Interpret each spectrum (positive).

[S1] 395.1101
395.112:100[C20H20NaO7+ (precursor)] 365.061:20[C18H14NaO7+ (C2H6 lost)] 380.086:2 159.080:2[C11H11O+] 343.077:2[C16H16NaO7+ (C4H4 lost)] 363.077:2 213.100:2 177.010:1 366.069:1 219.065:1[C12H11O4+ (C8H9NaO3 lost)] 386.835:1 356.803:1 387.136:1 308.911:1 263.062:1 322.242:1 364.986:1 382.966:1 161.058:1[C8H10NaO2+] 299.107:1 366.116:1 261.128:1 387.112:1 195.131:1 205.196:1 252.065:1 323.070:1 230.056:1
Best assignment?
Ion C20H20NaO7+, likely [M+Na]+ of C20H20O7; structure open. Likely class: Flavonoids. (p = 0.81). Observed at 4.9 min.
Ranked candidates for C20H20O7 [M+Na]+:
- Quercetin Pentamethyl Ether, COc1cc(OC)c2c(=O)c(OC)c(-c3ccc(OC)c(OC)c3)oc2c1 6%
- Tangeritin, COc1ccc(-c2cc(=O)c3c(OC)c(OC)c(OC)c(OC)c3o2)cc1 3%
- COc1cc(OC)c2c(=O)cc(-c3cc(OC)c(OC)c(OC)c3)oc2c1 3%
- other 88%

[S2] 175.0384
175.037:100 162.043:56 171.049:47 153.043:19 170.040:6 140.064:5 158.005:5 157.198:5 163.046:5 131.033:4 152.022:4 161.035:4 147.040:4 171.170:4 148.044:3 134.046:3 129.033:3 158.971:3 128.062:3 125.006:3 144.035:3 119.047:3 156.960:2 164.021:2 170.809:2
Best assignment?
The ion is C10H7O3+. This scan alone may not settle the call. Some main peaks are unassigned, so the spectrum may be mixed. Observed at 4.8 min.

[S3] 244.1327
188.070:100[C11H10NO2+ (C4H8 lost)] 244.132:72[C15H18NO2+ (precursor)] 189.072:13 134.058:10 213.040:2 233.052:2
Which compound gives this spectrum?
Ion C15H18NO2+, likely [M+H]+ of C15H17NO2; structure open. This scan alone may not settle the call. (p = 0.86). Observed at 4.9 min.

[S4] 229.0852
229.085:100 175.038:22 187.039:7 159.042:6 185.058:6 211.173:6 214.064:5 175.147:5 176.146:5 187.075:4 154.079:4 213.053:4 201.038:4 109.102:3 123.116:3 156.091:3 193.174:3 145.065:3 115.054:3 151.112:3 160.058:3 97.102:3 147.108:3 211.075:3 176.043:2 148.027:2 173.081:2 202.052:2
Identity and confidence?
The ion is C14H13O3+. Observed at 4.8 min.

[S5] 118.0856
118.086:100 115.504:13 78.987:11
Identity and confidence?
Ion formula probably C5H12NO2+. This scan alone may not settle the call. Observed at 5.1 min.

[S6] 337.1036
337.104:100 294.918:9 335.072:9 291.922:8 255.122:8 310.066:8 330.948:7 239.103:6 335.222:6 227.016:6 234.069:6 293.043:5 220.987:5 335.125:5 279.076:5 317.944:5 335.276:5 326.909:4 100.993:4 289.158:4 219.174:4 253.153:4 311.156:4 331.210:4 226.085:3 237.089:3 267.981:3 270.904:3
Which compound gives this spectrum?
Ion formula probably C18H18NaO5+. Another ion of the same compound would help confirm this. Observed at 5.0 min.

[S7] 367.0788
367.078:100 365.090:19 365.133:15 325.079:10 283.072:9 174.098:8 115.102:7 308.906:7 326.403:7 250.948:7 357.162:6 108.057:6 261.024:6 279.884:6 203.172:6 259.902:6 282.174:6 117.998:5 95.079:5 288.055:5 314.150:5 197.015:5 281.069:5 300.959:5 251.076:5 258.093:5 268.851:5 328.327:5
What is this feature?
Ion formula probably C18H16NaO7+. Observed at 4.9 min.

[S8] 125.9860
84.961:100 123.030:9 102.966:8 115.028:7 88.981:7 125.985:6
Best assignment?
Reads as inorganic or metal-containing ion. (p = 0.65). Observed at 5.0 min.

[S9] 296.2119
296.213:100[C19H26N3+ (precursor)] 252.149:20[C16H18N3+ (C3H8 lost)] 147.092:8 282.095:5 175.122:4 266.166:3[C17H20N3+ (C2H6 lost)] 267.171:2[C17H21N3+•] 253.155:2 150.124:1 224.131:1 294.106:1 148.093:1 223.063:1 175.043:1 122.094:1 268.177:1 231.109:1 291.100:1 250.941:1 280.180:1 194.065:1 159.092:1 200.253:1 181.049:1 267.142:1 157.070:1 194.098:1 260.095:1
Identity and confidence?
Ion C19H26N3+, likely [M+H]+ of C19H25N3; structure open. This scan alone may not settle the call. (p = 0.74). Observed at 4.9 min.
Ranked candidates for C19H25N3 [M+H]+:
- CCN(CC)c1ccc(C(=N)c2ccc(N(C)C)cc2)cc1 15%
- CCNc1ccc(C(=N)c2ccc(N(CC)CC)cc2)cc1 (in silico) 6%
- CCc1cccc(N(CC)C(=N)N(C)c2cccc(C)c2)c1 3%
- other 76%

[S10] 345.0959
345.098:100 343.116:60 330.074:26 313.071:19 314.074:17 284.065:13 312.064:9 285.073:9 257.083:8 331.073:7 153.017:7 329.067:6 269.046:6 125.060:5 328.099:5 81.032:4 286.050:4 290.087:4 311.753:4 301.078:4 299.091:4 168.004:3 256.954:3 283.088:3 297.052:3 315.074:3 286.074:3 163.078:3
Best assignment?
Ion formula probably C18H17O7+. This scan alone may not settle the call. Observed at 4.9 min.

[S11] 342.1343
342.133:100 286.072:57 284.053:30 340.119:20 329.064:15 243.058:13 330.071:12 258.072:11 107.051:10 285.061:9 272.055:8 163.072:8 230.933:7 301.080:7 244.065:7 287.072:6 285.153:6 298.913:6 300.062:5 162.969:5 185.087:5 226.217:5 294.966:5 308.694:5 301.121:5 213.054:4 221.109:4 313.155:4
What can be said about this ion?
Ion formula probably C19H20NO5+. This scan alone may not settle the call. Observed at 5.1 min.

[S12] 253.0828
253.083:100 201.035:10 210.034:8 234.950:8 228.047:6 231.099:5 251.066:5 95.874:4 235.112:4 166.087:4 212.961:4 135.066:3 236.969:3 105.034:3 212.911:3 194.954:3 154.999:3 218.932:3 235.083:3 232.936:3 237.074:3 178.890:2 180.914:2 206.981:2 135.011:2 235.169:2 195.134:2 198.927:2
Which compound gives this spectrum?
Ion formula probably C14H14NaO3+. Another ion of the same compound would help confirm this. Observed at 4.8 min.

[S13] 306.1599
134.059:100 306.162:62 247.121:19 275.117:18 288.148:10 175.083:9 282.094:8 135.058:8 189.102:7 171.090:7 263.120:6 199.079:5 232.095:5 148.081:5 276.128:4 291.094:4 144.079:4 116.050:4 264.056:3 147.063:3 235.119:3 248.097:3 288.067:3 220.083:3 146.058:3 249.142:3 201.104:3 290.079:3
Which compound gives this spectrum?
Neutral losses: CH5N to 275.117. Ranked ion formulas (unconfirmed): C19H20N3O+ (score 0.48, explains 35%). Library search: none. Observed at 4.8 min.

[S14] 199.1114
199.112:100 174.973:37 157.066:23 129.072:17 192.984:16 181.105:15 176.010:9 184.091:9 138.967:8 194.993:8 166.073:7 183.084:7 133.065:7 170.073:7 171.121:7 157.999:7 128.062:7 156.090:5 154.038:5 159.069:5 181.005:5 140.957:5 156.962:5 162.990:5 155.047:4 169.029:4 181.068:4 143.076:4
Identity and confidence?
Ion formula probably C14H15O+. Observed at 5.1 min.

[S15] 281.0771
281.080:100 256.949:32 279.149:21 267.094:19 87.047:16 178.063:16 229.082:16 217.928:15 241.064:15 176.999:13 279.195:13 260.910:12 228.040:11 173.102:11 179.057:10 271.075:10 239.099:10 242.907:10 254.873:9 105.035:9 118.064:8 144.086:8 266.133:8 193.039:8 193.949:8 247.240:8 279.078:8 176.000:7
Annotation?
Low-mass fragments fit 118.064 C8H8N+. No formula scored well. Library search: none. Observed at 5.1 min.

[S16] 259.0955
259.095:100[C15H15O4+ (precursor)] 205.050:65[C11H9O4+ (C4H6 lost)] 229.049:11[C13H9O4+ (C2H6 lost)] 244.070:7 217.049:5[C12H9O4+ (C3H6 lost)] 162.031:5 206.052:4 190.025:4 252.952:4 201.047:4 189.055:3[C11H9O3+ (C4H6O lost)] 243.069:3 134.038:3 219.064:3[C12H11O4+ (C3H4 lost)] 198.068:3 218.084:2 227.066:2 226.061:2 163.036:2 248.941:2 199.076:2 229.101:2 190.058:2 250.051:2 115.978:1 128.059:1 171.083:1 114.050:1
Best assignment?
Ion C15H15O4+, likely [M+H]+ of C15H14O4; structure open. (p = 0.71). Observed at 5.1 min.
Ranked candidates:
- Cc1cc(=O)c2c(O)c3c(cc2o1)OC(C(C)(C)O)C3 as [M+H-H2O]+ 9%
- Ptaeroxylin, CC1=CCc2c(cc3oc(C)cc(=O)c3c2O)OC1 as [M+H]+ 4%
- other 87%

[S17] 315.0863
315.087:100[C17H15O6+ (precursor)] 254.058:27[C15H10O4+•] 300.061:12[C16H12O6+•] 282.054:12 149.059:10[C9H9O2+ (C8H6O4 lost)] 313.212:9 136.014:6 164.090:5 255.055:5 257.048:4 302.121:4 282.091:3 294.089:3 84.960:3 203.117:3 200.921:2 292.051:2 282.819:2 226.063:2 147.119:2 245.294:2 105.034:2[C7H5O+] 119.046:2 151.989:2 266.085:2 188.041:2 229.096:2 282.019:2
Best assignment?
Ion C17H15O6+, likely [M+H]+ of C17H14O6; structure open. (p = 0.78). Observed at 4.8 min.

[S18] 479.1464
251.066:100[C14H12NaO3+] 253.087:18[C16H13O3+] 252.076:15[C14H13NaO3+•] 371.098:6 294.110:5 250.181:5 360.446:5 477.208:5 229.086:5[C14H13O3+] 223.080:4 258.078:4 244.063:4 119.089:4 406.161:4 464.520:4 350.169:4 175.039:4 266.070:3 374.097:3 275.078:3 193.946:3 194.094:3 203.020:3 84.008:3 139.037:3 149.137:3 362.097:3 369.657:3
Annotation?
The ion is C28H24NaO6+. This scan alone may not settle the call. (p = 0.95). Observed at 4.8 min.

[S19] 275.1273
229.086:100[C14H13O3+ (C2H6O lost)] 230.088:17 213.054:14[C13H9O3+ (C3H10O lost)] 214.065:10 211.074:7 186.070:5 185.058:4 252.959:3 234.953:3 231.100:3 173.095:3 189.052:2 158.072:2 145.070:2 199.040:2
Best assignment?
Ion formula probably C16H19O4+. This scan alone may not settle the call. (p = 0.82). Observed at 4.9 min.

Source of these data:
Organism: Citrus sinensis
MS platform: maXis 4G
Preparation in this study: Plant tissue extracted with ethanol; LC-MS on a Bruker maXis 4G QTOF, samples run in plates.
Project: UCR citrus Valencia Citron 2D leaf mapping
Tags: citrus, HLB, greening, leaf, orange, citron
